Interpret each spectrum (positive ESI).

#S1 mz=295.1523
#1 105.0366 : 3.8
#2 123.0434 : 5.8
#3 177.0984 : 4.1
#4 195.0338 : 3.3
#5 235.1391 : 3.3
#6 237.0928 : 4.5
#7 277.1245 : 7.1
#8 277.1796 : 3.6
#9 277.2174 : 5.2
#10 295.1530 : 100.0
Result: Best ion formula, uncertain: C14H24NaO5+. This ion alone may not settle the call. tR 27 s.

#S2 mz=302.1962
#1 123.0812 : 13.2 [C8H11O+]
#2 157.0885 : 12.9 [C11H11N+•]
#3 167.1066 : 25.3 [C10H15O2+]
#4 209.1180 : 14.9 [C12H17O3+ (loss of C3H11NO2)]
#5 221.1925 : 13.6
#6 267.1596 : 26.5 [C15H23O4+ (loss of H2O + NH3)]
#7 267.1949 : 45.7
#8 285.1720 : 97.6 [C15H25O5+ (loss of NH3)]
#9 285.2068 : 12.6
#10 302.1992 : 100.0 [precursor]
Result: Best ion formula, uncertain: C15H28NO5+. Estimated probability 0.80. tR 27 s.
Candidates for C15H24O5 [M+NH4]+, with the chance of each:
CC1CCC2C(C)(O)COC3OC4(C)CCC1C32OO4, p=0.07
COC1OC2OC3CCC4C(C)CCC(C1C)C24OO3, p=0.05
none of these, p=0.88

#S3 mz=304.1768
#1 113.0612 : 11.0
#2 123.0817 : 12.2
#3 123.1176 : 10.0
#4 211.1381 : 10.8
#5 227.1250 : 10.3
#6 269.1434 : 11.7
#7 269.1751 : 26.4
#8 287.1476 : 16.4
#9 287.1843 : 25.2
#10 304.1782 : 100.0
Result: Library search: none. No confident formula. Small ions: 123.1176 C9H15+, 123.0817 C8H11O+, 113.0612 C6H9O2+. tR 27 s.

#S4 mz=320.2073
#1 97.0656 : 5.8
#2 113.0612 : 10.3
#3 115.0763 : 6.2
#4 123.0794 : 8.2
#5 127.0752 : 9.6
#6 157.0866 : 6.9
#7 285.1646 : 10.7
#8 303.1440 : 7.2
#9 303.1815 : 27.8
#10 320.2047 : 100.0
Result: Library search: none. No confident formula. Mass differences fit NH3 to 303.1815. Small ions: 115.0763 C6H11O2+, 113.0612 C6H9O2+, 97.0656 C6H9O+. tR 27 s.

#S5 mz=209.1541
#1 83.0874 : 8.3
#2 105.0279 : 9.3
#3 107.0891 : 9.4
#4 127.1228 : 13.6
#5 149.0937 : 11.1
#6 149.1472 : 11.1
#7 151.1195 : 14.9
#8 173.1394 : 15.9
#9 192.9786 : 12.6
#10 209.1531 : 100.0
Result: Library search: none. No confident formula. tR 28 s.

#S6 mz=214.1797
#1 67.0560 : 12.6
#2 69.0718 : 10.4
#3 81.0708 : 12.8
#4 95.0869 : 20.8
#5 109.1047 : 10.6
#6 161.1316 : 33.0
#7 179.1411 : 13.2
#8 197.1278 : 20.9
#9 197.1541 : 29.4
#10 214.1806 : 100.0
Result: Ion formula C12H24NO2+; adduct and structure open. tR 28 s.

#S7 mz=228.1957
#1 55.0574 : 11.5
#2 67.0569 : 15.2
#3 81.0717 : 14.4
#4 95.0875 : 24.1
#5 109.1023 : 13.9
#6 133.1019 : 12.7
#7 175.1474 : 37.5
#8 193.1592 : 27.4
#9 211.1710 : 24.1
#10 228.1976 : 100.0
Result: Ion formula C13H26NO2+; adduct and structure open. tR 31 s.

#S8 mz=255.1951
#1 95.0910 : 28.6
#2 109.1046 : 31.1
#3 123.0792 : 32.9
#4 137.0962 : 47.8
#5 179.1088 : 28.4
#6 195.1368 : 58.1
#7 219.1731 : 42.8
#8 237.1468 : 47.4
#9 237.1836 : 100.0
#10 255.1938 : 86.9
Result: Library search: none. No confident formula. tR 31 s.

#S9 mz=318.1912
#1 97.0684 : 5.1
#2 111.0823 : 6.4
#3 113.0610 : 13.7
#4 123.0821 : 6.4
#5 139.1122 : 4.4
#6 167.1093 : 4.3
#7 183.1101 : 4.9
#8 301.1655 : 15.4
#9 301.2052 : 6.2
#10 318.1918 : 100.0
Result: Best ion formula, uncertain: C15H28NO6+. tR 31 s.

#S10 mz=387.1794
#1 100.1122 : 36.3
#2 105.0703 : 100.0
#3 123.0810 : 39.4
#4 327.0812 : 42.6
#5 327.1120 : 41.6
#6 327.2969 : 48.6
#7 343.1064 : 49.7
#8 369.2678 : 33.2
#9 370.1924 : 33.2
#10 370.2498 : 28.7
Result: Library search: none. No confident formula. Small ions: 105.0703 C8H9+, 100.1122 C6H14N+. tR 32 s.

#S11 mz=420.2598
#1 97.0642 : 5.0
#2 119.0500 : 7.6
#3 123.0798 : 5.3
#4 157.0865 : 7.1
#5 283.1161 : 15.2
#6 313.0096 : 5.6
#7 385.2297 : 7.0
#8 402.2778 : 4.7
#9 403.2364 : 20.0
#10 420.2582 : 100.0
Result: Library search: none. No confident formula. Mass differences fit NH3 to 403.2364. tR 32 s.

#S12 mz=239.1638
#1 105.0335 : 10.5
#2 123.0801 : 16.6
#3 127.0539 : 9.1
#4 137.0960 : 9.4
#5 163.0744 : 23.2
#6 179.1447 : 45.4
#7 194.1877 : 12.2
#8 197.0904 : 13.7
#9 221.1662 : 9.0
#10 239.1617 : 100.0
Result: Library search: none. No confident formula. tR 33 s.

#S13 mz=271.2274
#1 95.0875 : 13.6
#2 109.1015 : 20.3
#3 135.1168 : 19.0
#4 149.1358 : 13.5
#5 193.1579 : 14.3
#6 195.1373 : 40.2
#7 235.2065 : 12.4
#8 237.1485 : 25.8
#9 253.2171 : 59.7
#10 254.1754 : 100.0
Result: Best ion formula, uncertain: C16H31O3+. Some main peaks are unassigned, so the spectrum may be mixed. tR 34 s.

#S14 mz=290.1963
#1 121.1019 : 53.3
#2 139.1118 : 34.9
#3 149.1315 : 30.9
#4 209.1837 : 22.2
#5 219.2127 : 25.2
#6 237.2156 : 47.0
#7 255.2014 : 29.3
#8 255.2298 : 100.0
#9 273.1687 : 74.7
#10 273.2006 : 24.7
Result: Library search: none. No confident formula. Small ions: 121.1019 C9H13+. tR 34 s.

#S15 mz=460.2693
#1 83.0894 : 1.1
#2 100.1124 : 7.4 [C6H14N+]
#3 107.0854 : 1.0 [C8H11+]
#4 119.0860 : 15.1 [C9H11+]
#5 135.0810 : 5.0 [C9H11O+]
#6 281.1445 : 3.9
#7 373.2628 : 1.8
#8 415.2105 : 21.7 [C24H31O6+ (loss of C2H7N)]
#9 443.2648 : 1.7
#10 460.2727 : 100.0 [precursor]
Result: Best ion formula, uncertain: C26H38NO6+. Estimated probability 0.59. tR 35 s.

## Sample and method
Sample origin: Mus musculus
Enos background: +/+
Health: control
Material: plasma
Genotype: db/m
Dataset: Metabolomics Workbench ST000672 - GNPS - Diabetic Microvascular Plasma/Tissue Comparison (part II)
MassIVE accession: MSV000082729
